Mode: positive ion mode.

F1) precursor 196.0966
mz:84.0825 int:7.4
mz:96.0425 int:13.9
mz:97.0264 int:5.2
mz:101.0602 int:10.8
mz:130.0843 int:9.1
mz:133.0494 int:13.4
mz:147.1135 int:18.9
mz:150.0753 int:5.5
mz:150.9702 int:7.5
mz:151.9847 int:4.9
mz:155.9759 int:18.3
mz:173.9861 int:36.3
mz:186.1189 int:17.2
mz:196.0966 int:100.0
Ion formula probably C10H14NO3+. Eluted at 0.6 min.

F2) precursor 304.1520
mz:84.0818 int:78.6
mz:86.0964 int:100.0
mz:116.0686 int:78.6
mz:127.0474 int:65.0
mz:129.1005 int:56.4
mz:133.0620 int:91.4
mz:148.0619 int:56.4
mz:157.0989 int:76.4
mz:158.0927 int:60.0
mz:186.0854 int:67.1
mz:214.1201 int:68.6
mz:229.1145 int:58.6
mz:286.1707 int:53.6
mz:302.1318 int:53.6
By mass alone: 86.0964 C5H12N+. Commonly read as 86.0964 (leucine or isoleucine immonium), though other structures fit. Eluted at 0.7 min.

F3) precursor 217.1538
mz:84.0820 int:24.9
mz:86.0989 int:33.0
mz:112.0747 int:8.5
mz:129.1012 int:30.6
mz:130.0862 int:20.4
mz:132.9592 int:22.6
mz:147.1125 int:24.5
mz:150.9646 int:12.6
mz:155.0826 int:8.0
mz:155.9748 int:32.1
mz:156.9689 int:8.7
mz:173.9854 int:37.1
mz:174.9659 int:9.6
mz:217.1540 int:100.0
Composition C10H21N2O3+; not identified further. This scan alone may not settle the call. Eluted at 0.7 min.

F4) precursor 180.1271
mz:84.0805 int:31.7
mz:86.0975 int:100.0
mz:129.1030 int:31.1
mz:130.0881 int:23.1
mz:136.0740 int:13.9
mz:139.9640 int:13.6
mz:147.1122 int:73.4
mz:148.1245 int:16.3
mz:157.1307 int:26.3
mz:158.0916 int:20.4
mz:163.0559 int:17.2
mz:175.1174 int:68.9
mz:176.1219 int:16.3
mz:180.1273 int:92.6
No annotation. Eluted at 0.7 min.

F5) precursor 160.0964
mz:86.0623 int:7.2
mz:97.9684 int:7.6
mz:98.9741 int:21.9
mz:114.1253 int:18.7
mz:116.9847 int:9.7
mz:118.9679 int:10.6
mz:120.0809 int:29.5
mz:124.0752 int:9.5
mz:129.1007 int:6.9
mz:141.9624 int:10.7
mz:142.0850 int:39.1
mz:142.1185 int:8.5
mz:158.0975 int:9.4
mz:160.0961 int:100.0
Composition C7H14NO3+; not identified further. Eluted at 0.7 min.

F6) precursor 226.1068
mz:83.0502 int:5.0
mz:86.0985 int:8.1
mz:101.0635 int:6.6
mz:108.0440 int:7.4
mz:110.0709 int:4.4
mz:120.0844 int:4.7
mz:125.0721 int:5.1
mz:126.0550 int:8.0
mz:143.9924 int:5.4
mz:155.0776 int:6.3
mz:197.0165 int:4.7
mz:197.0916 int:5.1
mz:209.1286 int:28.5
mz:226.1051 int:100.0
By mass alone: 126.0550 C6H8NO2+, 110.0709 C5H8N3+. Commonly read as 110.0709 (histidine immonium), though other structures fit. Eluted at 0.9 min.

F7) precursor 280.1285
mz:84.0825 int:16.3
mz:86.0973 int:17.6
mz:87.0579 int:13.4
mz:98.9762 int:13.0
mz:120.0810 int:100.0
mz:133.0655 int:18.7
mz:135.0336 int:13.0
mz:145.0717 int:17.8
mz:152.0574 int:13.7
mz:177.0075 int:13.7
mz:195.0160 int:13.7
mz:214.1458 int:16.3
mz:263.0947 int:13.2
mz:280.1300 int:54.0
Ion formula probably C13H18N3O4+. This ion alone may not settle the call. Eluted at 0.9 min.

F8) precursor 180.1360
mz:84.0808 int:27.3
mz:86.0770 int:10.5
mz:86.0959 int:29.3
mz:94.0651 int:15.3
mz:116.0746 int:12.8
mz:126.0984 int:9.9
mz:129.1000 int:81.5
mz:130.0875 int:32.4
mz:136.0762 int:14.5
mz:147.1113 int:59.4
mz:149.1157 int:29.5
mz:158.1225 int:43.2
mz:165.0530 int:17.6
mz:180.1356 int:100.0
By mass alone: 86.0959 C5H12N+, 84.0808 C5H10N+. Commonly read as 86.0959 (leucine or isoleucine immonium), 84.0808 (lysine or pipecolate immonium), though other structures fit. Eluted at 1.0 min.

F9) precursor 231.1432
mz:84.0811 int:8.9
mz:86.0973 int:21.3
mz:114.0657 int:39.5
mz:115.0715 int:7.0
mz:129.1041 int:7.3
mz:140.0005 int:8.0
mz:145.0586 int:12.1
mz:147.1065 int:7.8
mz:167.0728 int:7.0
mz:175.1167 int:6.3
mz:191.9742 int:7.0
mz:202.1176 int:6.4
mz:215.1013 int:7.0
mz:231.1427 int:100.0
By mass alone: 114.0657 C4H8N3O+. Eluted at 1.2 min.

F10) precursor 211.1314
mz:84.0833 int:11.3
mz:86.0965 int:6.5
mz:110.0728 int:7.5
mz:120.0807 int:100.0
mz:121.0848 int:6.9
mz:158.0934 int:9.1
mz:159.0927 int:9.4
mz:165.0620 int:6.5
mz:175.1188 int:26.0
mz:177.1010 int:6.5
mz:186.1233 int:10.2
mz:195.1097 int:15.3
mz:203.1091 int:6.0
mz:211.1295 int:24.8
By mass alone: 86.0965 C5H12N+. Eluted at 1.8 min.

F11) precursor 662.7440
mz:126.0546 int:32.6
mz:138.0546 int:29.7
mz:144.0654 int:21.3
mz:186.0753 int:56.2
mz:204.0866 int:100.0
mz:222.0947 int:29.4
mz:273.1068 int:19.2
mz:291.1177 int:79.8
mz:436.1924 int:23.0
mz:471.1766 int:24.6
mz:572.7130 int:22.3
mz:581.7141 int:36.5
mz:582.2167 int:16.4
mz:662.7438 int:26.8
By mass alone: 144.0654 C6H10NO3+, 138.0546 C7H8NO2+, 126.0546 C6H8NO2+. Eluted at 1.8 min.

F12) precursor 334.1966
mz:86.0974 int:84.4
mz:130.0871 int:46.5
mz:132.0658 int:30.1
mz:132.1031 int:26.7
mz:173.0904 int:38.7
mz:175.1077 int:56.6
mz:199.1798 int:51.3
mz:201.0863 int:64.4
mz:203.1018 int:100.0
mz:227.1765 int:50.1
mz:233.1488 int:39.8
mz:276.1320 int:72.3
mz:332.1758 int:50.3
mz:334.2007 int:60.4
By mass alone: 132.0658 C5H10NO3+. Eluted at 2.0 min.

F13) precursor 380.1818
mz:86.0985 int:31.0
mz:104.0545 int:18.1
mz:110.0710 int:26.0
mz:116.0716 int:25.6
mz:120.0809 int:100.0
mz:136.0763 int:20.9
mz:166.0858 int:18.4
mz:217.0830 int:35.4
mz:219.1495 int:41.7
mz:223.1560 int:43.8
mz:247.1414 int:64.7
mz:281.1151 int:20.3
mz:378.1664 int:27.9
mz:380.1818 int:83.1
By mass alone: 120.0809 C8H10N+, 110.0710 C5H8N3+. Commonly read as 120.0809 (phenylalanine immonium), 110.0710 (histidine immonium), though other structures fit. Eluted at 2.1 min.

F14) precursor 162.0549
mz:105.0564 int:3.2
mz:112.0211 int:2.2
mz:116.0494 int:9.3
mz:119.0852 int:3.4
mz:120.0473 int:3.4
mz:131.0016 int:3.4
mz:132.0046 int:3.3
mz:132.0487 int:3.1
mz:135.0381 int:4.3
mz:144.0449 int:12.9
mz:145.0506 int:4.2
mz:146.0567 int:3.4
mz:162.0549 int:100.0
Ion C9H8NO2+, likely [M+H]+ of C9H7NO2; structure open. Eluted at 2.5 min.

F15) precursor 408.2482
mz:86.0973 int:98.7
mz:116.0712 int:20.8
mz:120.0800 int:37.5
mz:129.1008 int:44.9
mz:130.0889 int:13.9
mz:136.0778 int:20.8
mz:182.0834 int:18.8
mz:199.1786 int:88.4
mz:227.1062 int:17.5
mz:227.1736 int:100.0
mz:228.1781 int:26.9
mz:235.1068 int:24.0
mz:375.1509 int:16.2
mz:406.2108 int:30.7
Ion formula probably C21H34N3O5+. Eluted at 2.6 min.

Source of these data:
Organism: Mus musculus
Instrument: maXis
Preparation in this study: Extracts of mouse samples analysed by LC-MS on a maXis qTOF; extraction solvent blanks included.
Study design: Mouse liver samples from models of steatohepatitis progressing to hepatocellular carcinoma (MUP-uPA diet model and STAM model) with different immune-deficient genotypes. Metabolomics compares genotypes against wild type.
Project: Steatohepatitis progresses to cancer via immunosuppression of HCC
